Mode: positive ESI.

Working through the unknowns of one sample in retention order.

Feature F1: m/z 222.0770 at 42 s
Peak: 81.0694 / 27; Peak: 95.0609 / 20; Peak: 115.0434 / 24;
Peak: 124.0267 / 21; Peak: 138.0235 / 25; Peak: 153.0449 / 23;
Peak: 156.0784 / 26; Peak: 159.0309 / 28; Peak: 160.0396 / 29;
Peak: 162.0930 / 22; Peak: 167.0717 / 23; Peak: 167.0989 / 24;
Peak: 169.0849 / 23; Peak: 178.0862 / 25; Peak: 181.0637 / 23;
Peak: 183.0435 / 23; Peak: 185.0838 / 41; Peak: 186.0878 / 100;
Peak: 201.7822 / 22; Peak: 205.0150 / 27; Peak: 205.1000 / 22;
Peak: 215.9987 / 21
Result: Precursor loses CO2 to 178.0862. Fragments with one fitting formula: 81.0694 C6H9+. Formula: undetermined. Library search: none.

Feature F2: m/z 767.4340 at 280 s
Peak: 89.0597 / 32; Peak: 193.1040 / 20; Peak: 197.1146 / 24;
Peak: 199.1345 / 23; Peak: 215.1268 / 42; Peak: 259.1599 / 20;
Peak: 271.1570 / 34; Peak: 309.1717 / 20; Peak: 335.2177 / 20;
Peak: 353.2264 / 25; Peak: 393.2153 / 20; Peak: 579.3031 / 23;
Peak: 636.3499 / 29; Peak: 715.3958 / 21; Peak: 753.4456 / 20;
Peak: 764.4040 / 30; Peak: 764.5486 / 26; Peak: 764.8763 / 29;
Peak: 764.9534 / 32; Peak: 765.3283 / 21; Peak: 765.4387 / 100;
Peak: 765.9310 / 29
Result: Fragments with one fitting formula: 89.0597 C4H9O2+. Possible markers: 89.0597 (polyethylene glycol unit). Formula: undetermined. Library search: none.

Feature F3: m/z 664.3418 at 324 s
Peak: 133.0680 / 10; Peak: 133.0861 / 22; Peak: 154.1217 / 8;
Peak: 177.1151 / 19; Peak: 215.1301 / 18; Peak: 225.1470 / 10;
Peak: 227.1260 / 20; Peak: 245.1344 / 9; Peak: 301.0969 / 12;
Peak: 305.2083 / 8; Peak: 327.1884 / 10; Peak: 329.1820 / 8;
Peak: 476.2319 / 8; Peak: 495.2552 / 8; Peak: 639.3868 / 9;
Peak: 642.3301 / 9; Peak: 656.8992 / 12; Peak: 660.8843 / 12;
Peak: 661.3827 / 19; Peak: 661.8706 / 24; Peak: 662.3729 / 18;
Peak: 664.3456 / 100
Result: Ion formula probably C33H52NaO12+. The selected precursor is its M+1 isotope peak.

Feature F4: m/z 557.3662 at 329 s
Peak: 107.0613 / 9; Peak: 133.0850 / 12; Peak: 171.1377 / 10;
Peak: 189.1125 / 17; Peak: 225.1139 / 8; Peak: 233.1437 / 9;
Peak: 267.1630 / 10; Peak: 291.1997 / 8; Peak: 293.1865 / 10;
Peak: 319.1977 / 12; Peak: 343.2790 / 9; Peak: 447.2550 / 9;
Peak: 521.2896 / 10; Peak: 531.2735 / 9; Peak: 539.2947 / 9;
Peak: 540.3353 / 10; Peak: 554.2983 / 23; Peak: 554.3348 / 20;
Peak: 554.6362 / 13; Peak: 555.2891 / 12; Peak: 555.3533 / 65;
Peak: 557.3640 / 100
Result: Fragments with one fitting formula: 171.1377 C10H19O2+. Formula: undetermined. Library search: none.

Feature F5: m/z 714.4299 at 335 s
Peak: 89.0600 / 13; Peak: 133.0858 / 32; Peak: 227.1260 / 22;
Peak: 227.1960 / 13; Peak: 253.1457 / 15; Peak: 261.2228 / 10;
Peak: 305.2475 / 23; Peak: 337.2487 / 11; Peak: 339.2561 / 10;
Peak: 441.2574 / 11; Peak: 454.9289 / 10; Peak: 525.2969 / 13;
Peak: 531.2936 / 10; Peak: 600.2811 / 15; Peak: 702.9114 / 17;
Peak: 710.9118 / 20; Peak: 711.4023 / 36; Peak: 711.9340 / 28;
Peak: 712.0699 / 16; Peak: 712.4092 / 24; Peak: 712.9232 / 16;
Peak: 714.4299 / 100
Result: Fragments with one fitting formula: 89.0600 C4H9O2+. Possible markers: 89.0600 (polyethylene glycol unit). Formula: undetermined. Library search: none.

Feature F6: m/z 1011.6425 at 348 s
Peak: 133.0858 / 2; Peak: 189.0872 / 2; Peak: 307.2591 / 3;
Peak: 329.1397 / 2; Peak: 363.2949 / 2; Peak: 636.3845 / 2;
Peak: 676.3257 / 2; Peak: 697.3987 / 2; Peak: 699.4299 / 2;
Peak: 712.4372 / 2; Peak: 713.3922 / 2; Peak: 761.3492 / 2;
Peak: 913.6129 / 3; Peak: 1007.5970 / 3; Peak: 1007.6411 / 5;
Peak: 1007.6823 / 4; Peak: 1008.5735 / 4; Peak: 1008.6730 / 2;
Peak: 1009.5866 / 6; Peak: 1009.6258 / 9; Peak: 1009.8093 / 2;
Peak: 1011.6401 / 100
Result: Formula: undetermined. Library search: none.

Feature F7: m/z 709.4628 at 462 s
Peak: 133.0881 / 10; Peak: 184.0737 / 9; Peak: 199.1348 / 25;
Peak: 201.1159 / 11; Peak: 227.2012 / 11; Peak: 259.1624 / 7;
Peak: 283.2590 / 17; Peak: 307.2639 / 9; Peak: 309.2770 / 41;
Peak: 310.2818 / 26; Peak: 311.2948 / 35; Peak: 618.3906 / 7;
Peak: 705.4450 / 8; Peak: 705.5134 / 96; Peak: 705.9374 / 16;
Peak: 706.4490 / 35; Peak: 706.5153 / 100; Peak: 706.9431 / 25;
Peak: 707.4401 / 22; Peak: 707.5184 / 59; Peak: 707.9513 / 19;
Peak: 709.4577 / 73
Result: Formula: undetermined. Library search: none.

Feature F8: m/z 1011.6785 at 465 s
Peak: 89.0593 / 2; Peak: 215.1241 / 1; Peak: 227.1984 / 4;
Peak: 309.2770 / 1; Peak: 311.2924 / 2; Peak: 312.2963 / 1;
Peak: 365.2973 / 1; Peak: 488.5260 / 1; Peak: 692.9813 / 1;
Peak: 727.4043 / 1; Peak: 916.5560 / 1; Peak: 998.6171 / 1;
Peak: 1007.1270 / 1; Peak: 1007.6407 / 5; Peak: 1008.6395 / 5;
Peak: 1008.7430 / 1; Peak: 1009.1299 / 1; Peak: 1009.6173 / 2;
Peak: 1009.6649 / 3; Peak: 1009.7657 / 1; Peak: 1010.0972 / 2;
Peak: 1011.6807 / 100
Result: Fragments with one fitting formula: 89.0593 C4H9O2+. Possible markers: 89.0593 (polyethylene glycol unit). Formula: undetermined. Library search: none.

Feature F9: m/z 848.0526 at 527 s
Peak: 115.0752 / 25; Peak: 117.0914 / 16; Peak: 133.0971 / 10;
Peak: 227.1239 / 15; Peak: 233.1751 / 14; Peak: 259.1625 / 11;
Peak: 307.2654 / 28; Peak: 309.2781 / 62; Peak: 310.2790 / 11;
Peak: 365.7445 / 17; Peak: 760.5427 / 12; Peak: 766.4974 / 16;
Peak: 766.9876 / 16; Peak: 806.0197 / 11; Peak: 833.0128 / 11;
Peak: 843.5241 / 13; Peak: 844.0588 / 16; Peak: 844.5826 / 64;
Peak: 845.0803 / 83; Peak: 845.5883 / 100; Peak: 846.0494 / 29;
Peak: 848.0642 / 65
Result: Fragments with one fitting formula: 117.0914 C6H13O2+, 115.0752 C6H11O2+. Formula: undetermined. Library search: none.
